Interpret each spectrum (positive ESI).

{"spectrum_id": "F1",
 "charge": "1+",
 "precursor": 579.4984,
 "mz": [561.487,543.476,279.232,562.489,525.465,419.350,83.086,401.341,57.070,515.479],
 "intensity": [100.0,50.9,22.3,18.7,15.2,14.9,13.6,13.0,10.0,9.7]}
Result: Best ion formula, uncertain: C36H67O5+.

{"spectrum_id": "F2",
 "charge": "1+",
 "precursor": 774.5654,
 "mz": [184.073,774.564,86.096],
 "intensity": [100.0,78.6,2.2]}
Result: C42H81NO9P+; most likely C42H80NO9P as [M+H]+. No structure assigned. Likely class: Glycerophospholipids.

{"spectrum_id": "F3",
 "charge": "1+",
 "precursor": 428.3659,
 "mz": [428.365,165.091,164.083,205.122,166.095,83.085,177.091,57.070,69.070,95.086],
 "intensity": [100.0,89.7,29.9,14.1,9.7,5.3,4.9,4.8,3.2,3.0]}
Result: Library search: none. Ranked ion formulas (unconfirmed): C25H51NO2P+, score 0.15. Fragments with one fitting formula: 83.085 C6H11+, 57.070 C4H9+.

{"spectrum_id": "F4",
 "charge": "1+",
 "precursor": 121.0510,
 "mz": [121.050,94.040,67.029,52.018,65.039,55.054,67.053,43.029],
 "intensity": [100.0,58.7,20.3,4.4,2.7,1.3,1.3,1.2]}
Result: [M+H]+ of C5H4N4, probably Purine, c1ncc2nc[nH]c2n1.
Structure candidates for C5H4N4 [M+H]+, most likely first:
Purine, c1ncc2nc[nH]c2n1: 0.86
something else: 0.14

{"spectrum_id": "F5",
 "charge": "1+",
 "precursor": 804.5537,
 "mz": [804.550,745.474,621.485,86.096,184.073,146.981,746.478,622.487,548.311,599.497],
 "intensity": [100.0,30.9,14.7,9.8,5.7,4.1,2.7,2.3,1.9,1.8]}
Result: Fragment formulas: 745.474 C41H71NaO8P+, 86.096 C5H12N+. Composition C44H80NNaO8P+; not identified further. Likely class: Glycerophospholipids.

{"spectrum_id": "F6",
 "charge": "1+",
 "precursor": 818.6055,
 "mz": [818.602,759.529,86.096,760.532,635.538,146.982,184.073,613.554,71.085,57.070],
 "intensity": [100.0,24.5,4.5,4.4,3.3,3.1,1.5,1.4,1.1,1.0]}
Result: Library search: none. No confident formula. Losses from the precursor: C3H9N to 759.529. Fragments with one fitting formula: 86.096 C5H12N+.

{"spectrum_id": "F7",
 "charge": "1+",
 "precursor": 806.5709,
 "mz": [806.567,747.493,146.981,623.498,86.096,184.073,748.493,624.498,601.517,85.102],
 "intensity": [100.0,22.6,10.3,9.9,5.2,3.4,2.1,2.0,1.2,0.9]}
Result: Probably PC 36:3, C44H82NO8P, as [M+Na]+.

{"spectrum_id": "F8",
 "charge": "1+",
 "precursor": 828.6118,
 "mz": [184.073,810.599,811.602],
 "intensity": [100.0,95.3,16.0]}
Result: Probably PC 38:3;O, C46H86NO9P, as [M+H]+.

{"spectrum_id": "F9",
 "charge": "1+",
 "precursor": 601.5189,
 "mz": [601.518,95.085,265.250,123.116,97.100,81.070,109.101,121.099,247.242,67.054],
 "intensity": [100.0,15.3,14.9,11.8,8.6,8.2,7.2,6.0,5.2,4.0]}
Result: Best ion formula, uncertain: C39H69O4+.

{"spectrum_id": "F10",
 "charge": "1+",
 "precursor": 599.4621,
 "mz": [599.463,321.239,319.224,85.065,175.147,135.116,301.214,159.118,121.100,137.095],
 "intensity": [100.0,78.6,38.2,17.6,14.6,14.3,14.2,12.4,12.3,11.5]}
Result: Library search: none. No confident formula. Fragments with one fitting formula: 135.116 C10H15+, 85.065 C5H9O+.

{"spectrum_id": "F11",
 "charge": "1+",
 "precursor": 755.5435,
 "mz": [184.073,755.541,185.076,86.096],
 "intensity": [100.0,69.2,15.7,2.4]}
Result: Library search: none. Ranked ion formulas (unconfirmed): C41H75N2O10+, score 0.14.

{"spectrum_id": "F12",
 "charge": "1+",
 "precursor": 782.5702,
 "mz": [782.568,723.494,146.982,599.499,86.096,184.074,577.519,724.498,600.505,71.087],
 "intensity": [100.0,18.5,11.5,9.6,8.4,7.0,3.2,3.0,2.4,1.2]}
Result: Peaks explained: 723.494 C39H73NaO8P+, 599.499 C37H68NaO4+, 146.982 C2H5NaO4P+. Probably PC 34:1, C42H82NO8P, as [M+Na]+.

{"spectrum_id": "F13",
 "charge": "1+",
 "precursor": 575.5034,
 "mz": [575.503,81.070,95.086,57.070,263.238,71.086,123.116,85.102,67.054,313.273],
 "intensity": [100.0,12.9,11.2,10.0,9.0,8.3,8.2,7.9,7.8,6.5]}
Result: Best ion formula, uncertain: C37H67O4+.

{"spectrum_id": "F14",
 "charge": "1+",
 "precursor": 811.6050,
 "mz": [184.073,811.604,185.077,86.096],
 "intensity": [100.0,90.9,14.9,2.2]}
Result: [M+H]+ of PC 38:4, C46H84NO8P. The selected precursor is its M+1 isotope peak.

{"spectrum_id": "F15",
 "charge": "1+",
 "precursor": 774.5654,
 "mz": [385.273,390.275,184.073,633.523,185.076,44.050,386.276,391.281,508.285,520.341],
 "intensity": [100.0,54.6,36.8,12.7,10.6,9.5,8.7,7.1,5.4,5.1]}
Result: A weak lead: PC 34:2;O, C42H80NO9P, [M+H]+.

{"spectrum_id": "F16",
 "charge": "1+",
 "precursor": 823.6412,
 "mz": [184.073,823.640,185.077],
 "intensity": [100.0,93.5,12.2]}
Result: [M+H]+ of PC O-40:5, C48H88NO7P. The selected precursor is its M+1 isotope peak.

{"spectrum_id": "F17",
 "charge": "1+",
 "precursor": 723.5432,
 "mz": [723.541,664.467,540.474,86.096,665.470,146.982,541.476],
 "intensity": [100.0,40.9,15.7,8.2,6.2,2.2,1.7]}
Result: A weak lead: SM 34:2;O2, C39H77N2O6P, [M+Na]+.

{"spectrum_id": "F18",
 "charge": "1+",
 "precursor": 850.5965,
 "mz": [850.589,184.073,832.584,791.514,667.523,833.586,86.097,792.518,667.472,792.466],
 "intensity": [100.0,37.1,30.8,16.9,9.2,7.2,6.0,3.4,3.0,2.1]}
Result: Best ion formula, uncertain: C46H86NNaO9P+. This ion alone may not settle the call.

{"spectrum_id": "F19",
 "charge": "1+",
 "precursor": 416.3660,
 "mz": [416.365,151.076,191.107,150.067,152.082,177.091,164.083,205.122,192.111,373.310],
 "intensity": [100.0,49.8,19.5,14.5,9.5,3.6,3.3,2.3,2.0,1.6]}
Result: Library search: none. Ranked ion formulas (unconfirmed): C24H51NO2P+, score 0.37. Fragments with one fitting formula: 151.076 C9H11O2+.

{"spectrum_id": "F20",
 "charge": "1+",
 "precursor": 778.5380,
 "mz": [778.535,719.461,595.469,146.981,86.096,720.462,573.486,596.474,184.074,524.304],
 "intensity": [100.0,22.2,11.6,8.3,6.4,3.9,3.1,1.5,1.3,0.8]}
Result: Probably PC 34:3, C42H78NO8P, as [M+Na]+. This ion alone may not settle the call.

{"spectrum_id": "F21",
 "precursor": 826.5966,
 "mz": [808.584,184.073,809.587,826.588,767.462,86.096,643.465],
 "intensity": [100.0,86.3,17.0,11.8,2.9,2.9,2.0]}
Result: C46H85NO9P+; most likely C46H84NO9P as [M+H]+. No structure assigned. Likely class: Glycerophospholipids.

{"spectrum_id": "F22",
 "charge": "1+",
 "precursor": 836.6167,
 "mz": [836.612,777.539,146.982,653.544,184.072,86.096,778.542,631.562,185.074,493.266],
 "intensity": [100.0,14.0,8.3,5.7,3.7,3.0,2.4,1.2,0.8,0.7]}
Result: Best ion formula, uncertain: C46H88NNaO8P+. Likely class: Glycerophospholipids.

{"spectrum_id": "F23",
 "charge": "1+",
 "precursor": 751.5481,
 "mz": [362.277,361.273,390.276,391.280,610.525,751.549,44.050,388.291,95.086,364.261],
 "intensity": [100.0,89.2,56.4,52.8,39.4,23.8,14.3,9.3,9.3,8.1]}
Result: Composition C43H77NO7P+; not identified further. Likely class: Glycerophospholipids. The selected precursor is its M+1 isotope peak.

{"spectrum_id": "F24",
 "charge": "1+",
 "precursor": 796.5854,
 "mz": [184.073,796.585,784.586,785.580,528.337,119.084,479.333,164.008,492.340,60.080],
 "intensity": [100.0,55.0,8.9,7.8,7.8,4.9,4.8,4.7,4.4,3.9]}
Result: Composition C45H83NO8P+; not identified further. Likely class: Glycerophospholipids. A better scan would help confirm this.

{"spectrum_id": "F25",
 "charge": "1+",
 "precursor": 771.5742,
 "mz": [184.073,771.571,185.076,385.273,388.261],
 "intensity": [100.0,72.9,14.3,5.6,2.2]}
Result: Best ion formula, uncertain: C43H81NO8P+.

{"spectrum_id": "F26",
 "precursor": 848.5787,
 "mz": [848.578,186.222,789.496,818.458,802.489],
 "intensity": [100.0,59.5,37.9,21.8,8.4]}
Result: Probably PC 38:4;O, C46H84NO9P, as [M+Na]+.

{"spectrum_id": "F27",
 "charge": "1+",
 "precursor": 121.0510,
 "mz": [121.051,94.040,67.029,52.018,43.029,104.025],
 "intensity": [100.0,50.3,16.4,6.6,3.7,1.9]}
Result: [M+H]+ of C5H4N4, probably Purine, c1ncc2nc[nH]c2n1.
Structure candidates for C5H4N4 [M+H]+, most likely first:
Purine, c1ncc2nc[nH]c2n1: 0.86
something else: 0.14

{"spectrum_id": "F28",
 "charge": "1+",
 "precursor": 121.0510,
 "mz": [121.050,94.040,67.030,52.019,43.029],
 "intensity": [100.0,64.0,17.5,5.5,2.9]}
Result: Main product ions: 94.040 C4H4N3+, 67.030 C3H3N2+, 52.019 C3H2N+. [M+H]+ of C5H4N4, probably Purine, c1ncc2nc[nH]c2n1.
Structure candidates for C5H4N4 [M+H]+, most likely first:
Purine, c1ncc2nc[nH]c2n1: 0.86
something else: 0.14

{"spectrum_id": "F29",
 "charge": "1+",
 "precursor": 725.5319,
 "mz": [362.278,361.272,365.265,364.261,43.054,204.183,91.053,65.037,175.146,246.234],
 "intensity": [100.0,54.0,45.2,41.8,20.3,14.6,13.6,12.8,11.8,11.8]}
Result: Composition C41H75NO7P+; not identified further. The selected precursor is its M+1 isotope peak.

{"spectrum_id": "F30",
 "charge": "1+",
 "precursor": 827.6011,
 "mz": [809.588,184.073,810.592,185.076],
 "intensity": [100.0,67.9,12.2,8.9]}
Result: Best ion formula, uncertain: C46H85NO9P+. The selected precursor is its M+1 isotope peak.

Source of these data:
Source: Homo sapiens
Acquired on: 6545 Q-TOF LC/MS
Study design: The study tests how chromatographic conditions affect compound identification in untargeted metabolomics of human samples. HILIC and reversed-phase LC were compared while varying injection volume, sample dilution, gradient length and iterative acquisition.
Dose: 15 uL injection
Dataset: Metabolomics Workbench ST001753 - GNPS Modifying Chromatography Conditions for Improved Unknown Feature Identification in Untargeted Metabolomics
